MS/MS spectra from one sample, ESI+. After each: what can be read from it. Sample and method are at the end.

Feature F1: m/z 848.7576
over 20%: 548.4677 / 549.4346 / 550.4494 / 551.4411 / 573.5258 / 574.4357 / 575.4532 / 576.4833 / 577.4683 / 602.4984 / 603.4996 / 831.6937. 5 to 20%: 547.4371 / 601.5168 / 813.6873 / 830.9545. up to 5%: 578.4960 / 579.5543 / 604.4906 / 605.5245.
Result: Tentative composition C53H100NO6+. The selected precursor is its M+2 isotope peak. RT 1618 s.

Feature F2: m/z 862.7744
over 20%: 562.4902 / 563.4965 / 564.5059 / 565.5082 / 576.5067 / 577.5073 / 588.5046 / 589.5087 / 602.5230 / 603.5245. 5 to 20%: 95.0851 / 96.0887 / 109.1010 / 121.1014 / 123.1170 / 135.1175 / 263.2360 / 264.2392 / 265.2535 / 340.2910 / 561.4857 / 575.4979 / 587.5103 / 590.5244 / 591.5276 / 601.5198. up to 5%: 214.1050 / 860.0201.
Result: Tentative composition C54H102NO6+. The selected precursor is its M+2 isotope peak. Confidence 0.63. RT 1637 s.

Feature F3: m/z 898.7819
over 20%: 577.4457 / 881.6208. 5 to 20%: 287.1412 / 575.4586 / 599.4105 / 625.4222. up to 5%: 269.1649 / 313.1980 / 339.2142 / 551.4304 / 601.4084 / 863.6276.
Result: Tentative composition C57H104NO6+. RT 1644 s.
Annotated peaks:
  577.4457 C35H61O6+
  287.1412 C21H19O+

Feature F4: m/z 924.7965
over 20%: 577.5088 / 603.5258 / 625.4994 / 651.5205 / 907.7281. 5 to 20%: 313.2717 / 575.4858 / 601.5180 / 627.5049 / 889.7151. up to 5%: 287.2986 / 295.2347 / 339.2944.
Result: Tentative composition C59H106NO6+. Much of the strong signal is not assigned to this ion. RT 1638 s.

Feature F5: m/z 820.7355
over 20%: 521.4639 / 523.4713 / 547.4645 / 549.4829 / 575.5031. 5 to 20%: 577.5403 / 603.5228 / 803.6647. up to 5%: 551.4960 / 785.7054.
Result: Ion C51H98NO6+, likely [M+NH4]+ of C51H94O6; structure open. This scan alone may not settle the call. Confidence 0.76. RT 1622 s.
Annotated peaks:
  575.5031 C37H67O4+
  523.4713 C33H63O4+

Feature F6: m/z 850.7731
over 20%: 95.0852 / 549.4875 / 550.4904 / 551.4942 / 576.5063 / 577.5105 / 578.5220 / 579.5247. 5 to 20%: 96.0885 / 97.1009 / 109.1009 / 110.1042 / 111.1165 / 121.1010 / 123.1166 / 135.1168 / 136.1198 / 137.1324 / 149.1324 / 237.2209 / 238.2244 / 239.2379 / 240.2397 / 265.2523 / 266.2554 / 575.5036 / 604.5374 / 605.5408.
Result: Composition C53H102NO6+; not identified further. The selected precursor is its M+2 isotope peak. RT 1643 s.

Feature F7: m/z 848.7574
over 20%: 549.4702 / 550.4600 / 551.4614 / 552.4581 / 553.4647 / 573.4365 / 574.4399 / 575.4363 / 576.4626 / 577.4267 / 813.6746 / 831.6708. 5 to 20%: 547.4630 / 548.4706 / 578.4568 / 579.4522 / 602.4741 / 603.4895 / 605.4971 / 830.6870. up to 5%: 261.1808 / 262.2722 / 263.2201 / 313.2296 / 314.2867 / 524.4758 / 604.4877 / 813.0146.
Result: Tentative composition C53H100NO6+. The selected precursor is its M+2 isotope peak. RT 1631 s.

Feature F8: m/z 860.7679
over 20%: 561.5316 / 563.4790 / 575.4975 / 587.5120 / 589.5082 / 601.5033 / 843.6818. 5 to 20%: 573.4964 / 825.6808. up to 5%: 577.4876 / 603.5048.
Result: Composition C54H102NO6+; not identified further. RT 1633 s.

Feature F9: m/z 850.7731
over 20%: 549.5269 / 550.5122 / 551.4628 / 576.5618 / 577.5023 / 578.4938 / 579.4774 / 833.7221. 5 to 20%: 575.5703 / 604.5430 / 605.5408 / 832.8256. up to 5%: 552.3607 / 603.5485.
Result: Tentative composition C53H102NO6+. The selected precursor is its M+2 isotope peak. RT 1643 s.

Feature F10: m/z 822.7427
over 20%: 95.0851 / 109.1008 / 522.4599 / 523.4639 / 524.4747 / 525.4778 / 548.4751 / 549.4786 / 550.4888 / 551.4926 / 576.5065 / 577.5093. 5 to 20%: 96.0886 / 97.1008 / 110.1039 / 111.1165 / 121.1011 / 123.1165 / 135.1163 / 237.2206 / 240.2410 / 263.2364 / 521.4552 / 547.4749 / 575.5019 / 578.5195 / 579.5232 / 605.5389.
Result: Tentative composition C51H98NO6+. The selected precursor is its M+2 isotope peak. RT 1618 s.

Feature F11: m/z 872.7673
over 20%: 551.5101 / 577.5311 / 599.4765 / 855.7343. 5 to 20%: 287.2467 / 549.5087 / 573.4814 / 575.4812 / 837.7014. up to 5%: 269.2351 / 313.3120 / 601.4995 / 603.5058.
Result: Composition C55H102NO6+; not identified further. RT 1640 s.

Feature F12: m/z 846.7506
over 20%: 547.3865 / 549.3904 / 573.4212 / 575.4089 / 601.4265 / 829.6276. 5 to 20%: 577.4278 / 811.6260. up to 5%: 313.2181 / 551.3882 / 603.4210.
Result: Tentative composition C53H100NO6+. This scan alone may not settle the call. Much of the strong signal is not assigned to this ion. RT 1624 s.

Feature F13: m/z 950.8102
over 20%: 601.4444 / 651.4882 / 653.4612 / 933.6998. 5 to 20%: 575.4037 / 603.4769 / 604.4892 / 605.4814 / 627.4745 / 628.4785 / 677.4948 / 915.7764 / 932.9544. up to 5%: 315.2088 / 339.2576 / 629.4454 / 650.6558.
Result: Tentative composition C61H108NO6+. Much of the strong signal is not assigned to this ion. RT 1636 s.

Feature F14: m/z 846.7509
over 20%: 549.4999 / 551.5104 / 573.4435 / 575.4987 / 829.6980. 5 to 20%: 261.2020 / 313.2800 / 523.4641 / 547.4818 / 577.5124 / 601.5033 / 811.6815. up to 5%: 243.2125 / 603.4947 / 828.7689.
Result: Composition C53H100NO6+; not identified further. RT 1634 s.

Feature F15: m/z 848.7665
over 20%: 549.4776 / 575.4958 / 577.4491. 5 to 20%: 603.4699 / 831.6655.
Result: Composition C53H102NO6+; not identified further. RT 1643 s.

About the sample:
Instrument: LTQ Velos ETD
Sample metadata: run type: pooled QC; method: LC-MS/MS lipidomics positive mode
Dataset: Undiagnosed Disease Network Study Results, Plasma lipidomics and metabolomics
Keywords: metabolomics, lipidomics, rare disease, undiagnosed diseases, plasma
